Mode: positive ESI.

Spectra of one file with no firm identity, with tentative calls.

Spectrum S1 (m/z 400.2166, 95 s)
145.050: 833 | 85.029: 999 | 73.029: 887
Ion C16H34NO10+, likely [M+NH4]+ of C16H30O10; structure open. Class: Fatty Acyls. A better scan would help confirm this. (p = 0.90).
Structure candidates for C16H30O10 [M+NH4]+, most likely first: CC(C)CCOC1OC(COC2OCC(O)C(O)C2O)C(O)C(O)C1O: 12%; CCCCCOC1OC(COC2OCC(O)C(O)C2O)C(O)C(O)C1O (in silico): 6%; something else: 82%

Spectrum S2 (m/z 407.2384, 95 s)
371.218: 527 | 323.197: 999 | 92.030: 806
Mass differences fit 2 H2O to 371.218. Tentative composition C18H35N2O8+. This ion alone may not settle the call. (p = 0.75)

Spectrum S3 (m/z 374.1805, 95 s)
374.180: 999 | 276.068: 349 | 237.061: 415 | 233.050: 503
Composition C17H28NO8+; not identified further. A better scan would help confirm this.

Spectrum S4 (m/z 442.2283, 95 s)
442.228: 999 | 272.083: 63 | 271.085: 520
Composition C18H36NO11+; not identified further. A better scan would help confirm this.

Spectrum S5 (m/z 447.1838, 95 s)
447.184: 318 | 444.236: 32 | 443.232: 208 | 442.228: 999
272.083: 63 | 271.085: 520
Composition C18H32NaO11+; not identified further. This ion alone may not settle the call. Some main peaks are unassigned, so the spectrum may be mixed.

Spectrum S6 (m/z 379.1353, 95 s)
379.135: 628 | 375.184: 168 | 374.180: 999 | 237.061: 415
Tentative composition C17H24NaO8+. This ion alone may not settle the call. Some main peaks are unassigned, so the spectrum may be mixed.

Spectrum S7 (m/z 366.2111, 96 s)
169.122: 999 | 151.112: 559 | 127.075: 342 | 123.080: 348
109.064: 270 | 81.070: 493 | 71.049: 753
Tentative composition C16H32NO8+. (p = 0.79)

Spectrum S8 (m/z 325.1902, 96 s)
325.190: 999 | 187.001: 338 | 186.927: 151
Composition C20H25N2O2+; not identified further. A better scan would help confirm this.
